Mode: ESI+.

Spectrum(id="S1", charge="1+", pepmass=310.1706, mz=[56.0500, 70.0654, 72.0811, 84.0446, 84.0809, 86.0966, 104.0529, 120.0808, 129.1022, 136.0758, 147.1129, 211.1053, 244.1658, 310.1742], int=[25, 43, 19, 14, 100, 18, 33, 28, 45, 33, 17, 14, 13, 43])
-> Small ions: 147.1129 C6H15N2O2+, 129.1022 C6H13N2O+, 86.0966 C5H12N+, 84.0809 C5H10N+, 84.0446 C4H6NO+, 72.0811 C4H10N+, 70.0654 C4H8N+, 56.0500 C3H6N+. tR 0.7 min.

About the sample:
Instrument: Q Exactive
Preparation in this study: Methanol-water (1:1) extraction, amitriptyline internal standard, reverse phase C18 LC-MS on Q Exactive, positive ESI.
This injection: medium: diluted BHI; setting: anaerobic; run type: medium control; extract: methanol-water (1:1); time: 6 h; treatment: IQ; method: C18 reverse phase, positive ESI, Q Exactive
Data set: Bacteroides thetaiotaomicron
